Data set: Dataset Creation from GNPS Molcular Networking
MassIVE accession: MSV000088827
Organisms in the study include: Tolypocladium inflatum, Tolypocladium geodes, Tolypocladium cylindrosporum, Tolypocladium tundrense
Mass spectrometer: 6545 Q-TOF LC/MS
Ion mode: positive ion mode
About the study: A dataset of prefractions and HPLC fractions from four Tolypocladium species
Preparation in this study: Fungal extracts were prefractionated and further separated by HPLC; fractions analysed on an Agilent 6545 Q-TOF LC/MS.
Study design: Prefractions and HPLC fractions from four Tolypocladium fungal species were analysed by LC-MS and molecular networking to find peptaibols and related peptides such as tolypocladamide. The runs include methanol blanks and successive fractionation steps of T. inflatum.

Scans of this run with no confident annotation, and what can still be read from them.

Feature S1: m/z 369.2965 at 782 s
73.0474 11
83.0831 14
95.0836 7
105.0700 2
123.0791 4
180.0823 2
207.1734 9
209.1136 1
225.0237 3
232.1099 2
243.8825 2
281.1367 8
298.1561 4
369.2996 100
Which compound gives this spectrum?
Best ion formula, uncertain: C20H42NaO4+. Another ion of the same compound would help confirm this.

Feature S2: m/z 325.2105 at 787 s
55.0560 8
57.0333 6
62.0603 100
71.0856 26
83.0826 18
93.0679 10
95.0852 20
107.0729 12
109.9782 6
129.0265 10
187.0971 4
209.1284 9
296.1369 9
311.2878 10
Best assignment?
Low-mass fragments fit 95.0852 C7H11+, 71.0856 C5H11+, 62.0603 C2H8NO+, 57.0333 C3H5O+.

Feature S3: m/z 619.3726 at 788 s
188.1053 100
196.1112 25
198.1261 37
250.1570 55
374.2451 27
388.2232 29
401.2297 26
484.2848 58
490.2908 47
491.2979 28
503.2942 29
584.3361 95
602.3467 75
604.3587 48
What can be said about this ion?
Best ion formula, uncertain: C37H51N2O6+. A better scan would help confirm this.
Assigned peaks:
  602.3467: C37H48NO6+
  584.3361: C37H46NO5+
  503.2942: C36H39O2+
  484.2848: C32H38NO3+
  401.2297: C24H33O5+
  388.2232: C23H32O5+•
  250.1570: C15H22O3+•
  196.1112: C14H14N+
Structure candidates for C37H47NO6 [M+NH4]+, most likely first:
  6% Janthitrem A, C=C(C)C1OC2CCC3(C)C4(C)c5[nH]c6cc7c(cc6c5CC4CCC3(O)C23OC3C1O)C(O)C1C7=CC(C)(C)OC1(C)C
  6% CC(C)(O)C1OC2CCC3(C)C(O)(CCC4Cc5c([nH]c6ccc7c(c56)CC5C(C7=O)C(C)(C)OC5(C)C)C43C)C2=CC1=O
  88% other

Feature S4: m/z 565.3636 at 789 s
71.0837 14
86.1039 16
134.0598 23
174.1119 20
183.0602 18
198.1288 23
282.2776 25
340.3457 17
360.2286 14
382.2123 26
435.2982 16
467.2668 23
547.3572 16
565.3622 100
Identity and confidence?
No confident match or formula.

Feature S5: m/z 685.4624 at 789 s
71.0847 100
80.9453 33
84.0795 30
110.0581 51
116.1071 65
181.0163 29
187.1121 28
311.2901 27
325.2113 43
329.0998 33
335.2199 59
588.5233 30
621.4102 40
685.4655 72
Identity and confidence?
Low-mass fragments fit 116.1071 C6H14NO+, 71.0847 C5H11+.

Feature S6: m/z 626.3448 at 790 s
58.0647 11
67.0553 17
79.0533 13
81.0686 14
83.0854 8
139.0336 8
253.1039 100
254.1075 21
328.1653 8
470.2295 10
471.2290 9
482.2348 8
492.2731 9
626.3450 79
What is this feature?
Low-mass fragments fit 83.0854 C6H11+, 79.0533 C6H7+, 58.0647 C3H8N+.

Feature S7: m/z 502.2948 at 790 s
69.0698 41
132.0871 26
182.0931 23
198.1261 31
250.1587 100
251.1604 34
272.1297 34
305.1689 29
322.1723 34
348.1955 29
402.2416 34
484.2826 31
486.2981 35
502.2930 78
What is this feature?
Best ion formula, uncertain: C32H40NO4+.
Assigned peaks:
  502.2930: precursor
  484.2826: C32H38NO3+
  402.2416: C27H32NO2+
  348.1955: C23H26NO2+
  322.1723: C25H22+•
  250.1587: C18H20N+
  182.0931: C10H14O3+•
  69.0698: C5H9+

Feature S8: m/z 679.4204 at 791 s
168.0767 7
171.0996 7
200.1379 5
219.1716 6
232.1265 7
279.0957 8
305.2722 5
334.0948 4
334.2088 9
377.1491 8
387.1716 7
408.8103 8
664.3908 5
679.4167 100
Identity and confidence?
Best ion formula, uncertain: C39H60NaO8+. Another ion of the same compound would help confirm this.
